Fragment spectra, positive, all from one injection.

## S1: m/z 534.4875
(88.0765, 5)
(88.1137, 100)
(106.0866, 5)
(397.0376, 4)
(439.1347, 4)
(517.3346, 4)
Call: Low-mass fragments fit 106.0866 C4H12NO2+, 88.0765 C4H10NO+. No confident formula. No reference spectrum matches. tR 327 s.

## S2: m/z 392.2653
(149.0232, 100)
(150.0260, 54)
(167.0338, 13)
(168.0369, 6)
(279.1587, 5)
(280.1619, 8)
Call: Best ion formula, uncertain: C19H38NO7+. The call may need more than this one scan. Confidence 0.70. tR 201 s.
Peak assignments: 149.0232 C8H5O3+; 167.0338 C8H7O4+; 279.1587 C16H23O4+

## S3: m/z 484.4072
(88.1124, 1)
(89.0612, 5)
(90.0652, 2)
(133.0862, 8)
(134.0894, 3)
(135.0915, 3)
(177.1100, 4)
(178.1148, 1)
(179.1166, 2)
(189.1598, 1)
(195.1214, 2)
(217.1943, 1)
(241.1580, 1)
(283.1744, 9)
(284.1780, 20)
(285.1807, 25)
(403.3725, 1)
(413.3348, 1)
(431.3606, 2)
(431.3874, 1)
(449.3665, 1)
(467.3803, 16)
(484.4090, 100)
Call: Precursor loses NH3 to 467.3803. Low-mass fragments fit 135.0915 C8H11N2+, 133.0862 C6H13O3+. Possible markers: 133.0862 (polyethylene glycol unit). No confident formula. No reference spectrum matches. tR 119 s.

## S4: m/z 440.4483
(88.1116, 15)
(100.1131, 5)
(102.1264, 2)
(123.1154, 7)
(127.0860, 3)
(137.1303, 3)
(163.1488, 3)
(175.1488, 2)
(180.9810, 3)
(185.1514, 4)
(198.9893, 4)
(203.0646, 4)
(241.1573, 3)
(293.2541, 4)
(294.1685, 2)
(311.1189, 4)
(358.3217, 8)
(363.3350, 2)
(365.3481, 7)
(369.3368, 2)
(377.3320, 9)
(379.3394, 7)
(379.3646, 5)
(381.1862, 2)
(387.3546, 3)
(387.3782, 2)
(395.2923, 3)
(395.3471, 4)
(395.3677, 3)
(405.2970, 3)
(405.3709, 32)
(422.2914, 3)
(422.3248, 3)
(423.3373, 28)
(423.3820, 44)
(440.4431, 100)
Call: Low-mass fragments fit 163.1488 C12H19+, 100.1131 C6H14N+, 88.1116 C5H14N+. No confident formula. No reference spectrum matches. tR 224 s.

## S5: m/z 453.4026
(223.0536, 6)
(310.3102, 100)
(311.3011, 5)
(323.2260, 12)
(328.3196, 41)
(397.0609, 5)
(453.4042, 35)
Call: Ranked ion formulas (unconfirmed): C27H53N2O3+, score 0.25. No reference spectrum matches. tR 275 s.

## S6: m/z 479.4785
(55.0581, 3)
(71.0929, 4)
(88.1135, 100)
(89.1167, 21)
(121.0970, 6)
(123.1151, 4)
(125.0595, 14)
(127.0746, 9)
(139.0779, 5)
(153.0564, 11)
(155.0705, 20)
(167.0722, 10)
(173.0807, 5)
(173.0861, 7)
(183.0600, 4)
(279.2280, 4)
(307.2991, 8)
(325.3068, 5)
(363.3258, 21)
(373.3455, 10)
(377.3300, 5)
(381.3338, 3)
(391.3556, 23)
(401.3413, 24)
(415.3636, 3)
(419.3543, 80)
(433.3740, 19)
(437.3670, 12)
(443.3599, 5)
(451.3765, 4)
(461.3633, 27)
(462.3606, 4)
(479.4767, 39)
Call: Low-mass fragments fit 155.0705 C8H11O3+, 121.0970 C4H13N2O2+. No confident formula. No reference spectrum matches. tR 339 s.

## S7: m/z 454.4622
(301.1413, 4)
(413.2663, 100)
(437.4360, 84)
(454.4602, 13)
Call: Best ion formula, uncertain: C29H60NO2+. Some main peaks are unassigned, so the spectrum may be mixed. tR 286 s.

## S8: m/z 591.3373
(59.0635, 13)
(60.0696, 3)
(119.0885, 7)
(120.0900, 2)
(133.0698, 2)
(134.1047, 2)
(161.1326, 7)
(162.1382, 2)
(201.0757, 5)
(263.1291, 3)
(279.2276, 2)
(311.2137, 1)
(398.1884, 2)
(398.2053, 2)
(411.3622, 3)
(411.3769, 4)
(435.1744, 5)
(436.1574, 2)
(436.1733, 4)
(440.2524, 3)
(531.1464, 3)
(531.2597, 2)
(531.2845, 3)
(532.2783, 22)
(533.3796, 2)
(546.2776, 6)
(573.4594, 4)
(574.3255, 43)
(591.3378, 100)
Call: Precursor loses C2H7N to 546.2776. Low-mass fragments fit 161.1326 C12H17+. No confident formula. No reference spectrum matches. tR 179 s.

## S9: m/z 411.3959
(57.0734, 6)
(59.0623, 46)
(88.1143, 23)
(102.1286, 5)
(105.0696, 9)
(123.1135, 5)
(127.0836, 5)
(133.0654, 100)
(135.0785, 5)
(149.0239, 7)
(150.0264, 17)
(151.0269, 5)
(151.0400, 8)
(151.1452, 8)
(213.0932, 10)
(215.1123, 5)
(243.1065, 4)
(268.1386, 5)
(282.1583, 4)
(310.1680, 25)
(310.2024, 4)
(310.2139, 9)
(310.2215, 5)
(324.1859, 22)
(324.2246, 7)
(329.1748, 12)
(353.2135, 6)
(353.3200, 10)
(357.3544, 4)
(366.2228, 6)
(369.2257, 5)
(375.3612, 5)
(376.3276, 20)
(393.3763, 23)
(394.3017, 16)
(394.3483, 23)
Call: Low-mass fragments fit 105.0696 C8H9+, 102.1286 C6H16N+. No confident formula. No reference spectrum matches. tR 162 s.

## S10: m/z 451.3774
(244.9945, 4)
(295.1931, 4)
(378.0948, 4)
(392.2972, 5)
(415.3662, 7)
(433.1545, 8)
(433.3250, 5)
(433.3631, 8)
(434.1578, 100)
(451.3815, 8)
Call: Best ion formula, uncertain: C28H51O4+. This ion alone may not settle the call. Some main peaks are unassigned, so the spectrum may be mixed. tR 127 s.

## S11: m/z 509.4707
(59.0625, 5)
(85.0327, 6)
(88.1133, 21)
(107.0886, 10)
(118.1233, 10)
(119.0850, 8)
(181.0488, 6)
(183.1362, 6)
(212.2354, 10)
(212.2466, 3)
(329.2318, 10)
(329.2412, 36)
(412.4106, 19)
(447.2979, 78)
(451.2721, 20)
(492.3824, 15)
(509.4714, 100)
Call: Low-mass fragments fit 119.0850 C9H11+, 118.1233 C6H16NO+. No confident formula. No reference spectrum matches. tR 204 s.

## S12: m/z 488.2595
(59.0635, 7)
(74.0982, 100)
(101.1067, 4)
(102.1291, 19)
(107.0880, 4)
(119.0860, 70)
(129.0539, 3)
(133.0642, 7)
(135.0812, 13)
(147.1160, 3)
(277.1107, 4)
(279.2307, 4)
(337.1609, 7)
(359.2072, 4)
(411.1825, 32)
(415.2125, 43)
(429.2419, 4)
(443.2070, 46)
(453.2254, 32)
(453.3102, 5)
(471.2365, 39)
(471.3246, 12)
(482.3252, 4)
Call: Low-mass fragments fit 135.0812 C9H11O+, 119.0860 C9H11+. No confident formula. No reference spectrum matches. tR 46 s.

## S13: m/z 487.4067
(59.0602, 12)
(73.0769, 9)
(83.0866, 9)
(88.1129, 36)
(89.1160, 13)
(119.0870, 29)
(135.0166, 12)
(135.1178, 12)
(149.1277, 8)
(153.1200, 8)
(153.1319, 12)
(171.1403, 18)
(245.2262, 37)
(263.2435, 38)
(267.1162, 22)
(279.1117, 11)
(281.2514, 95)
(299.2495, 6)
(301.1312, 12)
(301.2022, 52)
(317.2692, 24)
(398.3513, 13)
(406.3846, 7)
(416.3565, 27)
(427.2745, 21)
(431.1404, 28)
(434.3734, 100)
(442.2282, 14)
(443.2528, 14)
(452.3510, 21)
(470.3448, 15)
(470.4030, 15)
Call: Low-mass fragments fit 149.1277 C6H17N2O2+, 135.1178 C10H15+, 88.1129 C5H14N+, 73.0769 C3H9N2+, 59.0602 C2H7N2+. No confident formula. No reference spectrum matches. tR 71 s.

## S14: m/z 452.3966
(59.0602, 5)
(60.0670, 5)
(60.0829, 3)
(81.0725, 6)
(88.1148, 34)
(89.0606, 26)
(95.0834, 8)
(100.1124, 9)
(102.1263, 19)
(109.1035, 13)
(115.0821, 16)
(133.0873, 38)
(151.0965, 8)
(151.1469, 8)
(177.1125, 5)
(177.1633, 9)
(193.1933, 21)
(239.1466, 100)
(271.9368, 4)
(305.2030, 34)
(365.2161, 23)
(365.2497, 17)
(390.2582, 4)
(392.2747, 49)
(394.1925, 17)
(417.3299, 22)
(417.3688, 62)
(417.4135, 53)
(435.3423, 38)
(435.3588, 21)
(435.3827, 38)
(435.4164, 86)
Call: Best ion formula, uncertain: C24H54NO6+. The call may need more than this one scan. tR 266 s.

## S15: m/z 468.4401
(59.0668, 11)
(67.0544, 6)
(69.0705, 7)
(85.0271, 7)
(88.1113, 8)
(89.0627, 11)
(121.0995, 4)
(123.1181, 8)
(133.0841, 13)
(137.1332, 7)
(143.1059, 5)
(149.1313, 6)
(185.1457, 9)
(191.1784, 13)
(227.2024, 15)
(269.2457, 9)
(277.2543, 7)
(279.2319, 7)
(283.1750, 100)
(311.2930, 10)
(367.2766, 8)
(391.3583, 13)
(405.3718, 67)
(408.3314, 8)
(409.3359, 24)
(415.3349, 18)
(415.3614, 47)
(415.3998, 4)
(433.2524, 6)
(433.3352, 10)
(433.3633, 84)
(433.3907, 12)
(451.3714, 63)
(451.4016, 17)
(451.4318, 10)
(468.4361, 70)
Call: Low-mass fragments fit 137.1332 C10H17+, 88.1113 C5H14N+, 69.0705 C5H9+, 67.0544 C5H7+. No confident formula. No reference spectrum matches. tR 176 s.

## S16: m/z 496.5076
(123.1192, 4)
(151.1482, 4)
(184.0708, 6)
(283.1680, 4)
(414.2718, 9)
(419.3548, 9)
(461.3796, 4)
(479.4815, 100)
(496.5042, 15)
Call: Ion formula C32H66NO2+; adduct and structure open. A better scan would help confirm this. Confidence 0.91. tR 339 s.
Peak assignments: 151.1482 C11H19+; 479.4815 C32H63O2+ (loss of NH3); 496.5042 C32H66NO2+ precursor

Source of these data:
Sample origin: Homo sapiens
Study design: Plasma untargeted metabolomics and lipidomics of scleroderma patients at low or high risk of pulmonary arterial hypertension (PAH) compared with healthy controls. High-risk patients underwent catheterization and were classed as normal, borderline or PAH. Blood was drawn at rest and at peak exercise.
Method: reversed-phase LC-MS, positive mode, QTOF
Treatment: peak exercise
Clinical group: healthy control
Material: plasma
Study: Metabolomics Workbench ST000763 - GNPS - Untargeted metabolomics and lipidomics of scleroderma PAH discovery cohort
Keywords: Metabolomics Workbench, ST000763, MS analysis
